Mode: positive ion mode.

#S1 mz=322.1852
114.0907 35
129.0179 20
157.0492 1000 [C7H9O4+]
185.0437 28
203.0913 178 [C9H15O5+]
209.1641 171
226.1893 24
262.1505 25
304.1206 35
304.1594 45
Best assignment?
Tentative composition C14H28NO7+. The call may need more than this one scan. Retention time: 0.2 min.

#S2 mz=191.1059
100.0752 63
119.0487 1000 [C8H7O+ (C4H8O lost)]
136.1198 20
146.1048 26
164.1060 33
174.0542 87
174.0901 23
174.0990 30
191.1058 24 [precursor]
Identity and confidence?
Tentative composition C12H15O2+. Retention time: 0.3 min.

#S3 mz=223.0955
149.0231 1000 [C8H5O3+ (C4H10O lost)]
149.0959 138 [C10H13O+ (C2H2O3 lost)]
163.1115 355
165.0907 160 [C10H13O2+ (C2H2O2 lost)]
177.0544 335 [C10H9O3+ (C2H6O lost)]
177.0908 119 [C11H13O2+ (CH2O2 lost)]
177.1270 240
181.1221 157
205.1219 486
223.0949 450 [precursor]
What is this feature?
Tentatively Diethyl phthalate, CCOC(=O)c1ccccc1C(=O)OCC or a related isomer (C12H14O4, [M+H]+). Retention time: 0.5 min.
Structure candidates for C12H14O4 [M+H]+, most likely first: Diethyl phthalate, CCOC(=O)c1ccccc1C(=O)OCC: 0.41; none of these: 0.59

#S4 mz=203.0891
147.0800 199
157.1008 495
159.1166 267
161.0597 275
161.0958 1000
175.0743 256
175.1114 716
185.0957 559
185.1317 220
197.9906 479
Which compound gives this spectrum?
Small ions: 157.1008 C12H13+. Formula: undetermined. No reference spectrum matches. Retention time: 0.6 min.

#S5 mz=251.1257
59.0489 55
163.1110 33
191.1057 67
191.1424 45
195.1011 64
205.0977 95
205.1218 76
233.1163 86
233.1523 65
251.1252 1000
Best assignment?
Neutral losses: H2O to 233.1163, CH2O2 to 205.1218, C2H4O2 to 191.1057. Small ions: 59.0489 C3H7O+. Formula: undetermined. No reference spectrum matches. Retention time: 0.6 min.

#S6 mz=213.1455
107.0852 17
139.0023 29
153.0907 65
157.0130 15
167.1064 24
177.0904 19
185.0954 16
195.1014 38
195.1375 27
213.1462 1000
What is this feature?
Formula: undetermined. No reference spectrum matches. Retention time: 0.6 min.

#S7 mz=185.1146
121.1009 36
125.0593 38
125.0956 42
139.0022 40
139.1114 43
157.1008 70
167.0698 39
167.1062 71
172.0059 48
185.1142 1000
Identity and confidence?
Formula: undetermined. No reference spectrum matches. Retention time: 0.6 min.

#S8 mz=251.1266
59.0489 276 [C3H7O+]
117.0908 151 [C6H13O2+]
191.1064 197 [C12H15O2+ (C2H4O2 lost)]
195.1011 193 [C11H15O3+ (C3H4O lost)]
205.0981 226
205.1220 197 [C13H17O2+ (CH2O2 lost)]
206.1012 111
233.1165 275 [C14H17O3+ (H2O lost)]
233.1528 219
251.1257 1000 [precursor]
Best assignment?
C14H19O4+; most likely C14H18O4 as [M+H]+. No structure assigned. Retention time: 1.2 min.
Structure candidates for C14H18O4 [M+H]+, most likely first: Dipropyl phthalate, CCCOC(=O)c1ccccc1C(=O)OCCC: 0.15; none of these: 0.85

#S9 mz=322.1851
114.0916 32
157.0491 1000 [C7H9O4+]
203.0913 176 [C9H15O5+]
209.1649 142
258.1580 28
284.8814 22
304.1636 41
318.0389 28
What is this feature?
Tentative composition C14H28NO7+. The call may need more than this one scan. Retention time: 1.3 min.

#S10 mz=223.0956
149.0231 1000 [C8H5O3+ (C4H10O lost)]
149.0958 143 [C10H13O+ (C2H2O3 lost)]
163.0753 140 [C10H11O2+ (C2H4O2 lost)]
163.1115 390
165.0908 191 [C10H13O2+ (C2H2O2 lost)]
177.0544 304 [C10H9O3+ (C2H6O lost)]
177.1272 276
181.1219 193
205.1218 584
223.0962 562 [precursor]
Annotation?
Tentatively Diethyl phthalate, CCOC(=O)c1ccccc1C(=O)OCC or a related isomer (C12H14O4, [M+H]+). Retention time: 1.3 min.
Structure candidates for C12H14O4 [M+H]+, most likely first: Diethyl phthalate, CCOC(=O)c1ccccc1C(=O)OCC: 0.41; none of these: 0.59

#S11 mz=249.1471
161.0957 97 [C11H13O+ (C4H8O2 lost)]
189.0905 106 [C12H13O2+ (C3H8O lost)]
189.1271 120 [C13H17O+ (C2H4O2 lost)]
203.1064 114 [C13H15O2+ (C2H6O lost)]
203.1427 133 [C14H19O+ (CH2O2 lost)]
207.1373 125 [C13H19O2+ (C2H2O lost)]
231.1010 102
231.1374 282 [C15H19O2+ (H2O lost)]
231.1727 141
249.1478 1000 [precursor]
What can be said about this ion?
C15H21O3+; most likely C15H20O3 as [M+H]+. No structure assigned. Retention time: 1.4 min.
Structure candidates for C15H20O3 [M+H]+, most likely first: parthenolide, C=C1C(=O)OC2C1CCC(C)=CCCC1(C)OC21: 0.15; Terrecyclic Acid, C=C1C(=O)CC2C3CCC(C(=O)O)C12CC3(C)C: 0.04; none of these: 0.81

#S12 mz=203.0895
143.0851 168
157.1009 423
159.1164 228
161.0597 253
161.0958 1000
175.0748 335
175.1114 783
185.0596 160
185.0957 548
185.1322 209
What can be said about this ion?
Small ions: 157.1009 C12H13+, 143.0851 C11H11+. Formula: undetermined. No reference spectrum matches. Retention time: 1.5 min.

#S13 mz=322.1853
114.0913 31
157.0492 1000 [C7H9O4+]
185.0448 33
203.0912 221 [C9H15O5+]
209.1643 113
213.0755 27
276.1665 30
304.1594 48
304.1945 27
305.1394 28
What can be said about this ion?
Tentative composition C14H28NO7+. The call may need more than this one scan. Retention time: 1.7 min.

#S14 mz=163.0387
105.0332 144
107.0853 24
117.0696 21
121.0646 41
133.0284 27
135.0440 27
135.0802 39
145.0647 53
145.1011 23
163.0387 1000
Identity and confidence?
Ion formula C9H7O3+; adduct and structure open. Retention time: 1.8 min.

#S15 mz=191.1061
100.0753 69
119.0488 1000 [C8H7O+ (C4H8O lost)]
146.1043 24
164.1057 29
174.0544 107
174.0906 25
174.0992 26
What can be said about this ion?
Tentative composition C12H15O2+. Retention time: 1.8 min.

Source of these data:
Acquired on: LTQ Orbitrap Elite
Study design: Bulk seawater dissolved organic matter from a diatom bloom time series (SeaScape2019 Bloom 1+2) was profiled by non-targeted metabolomics. Samples were collected on successive days, with blanks and QC runs.
Run details: run type: pooled QC
Project: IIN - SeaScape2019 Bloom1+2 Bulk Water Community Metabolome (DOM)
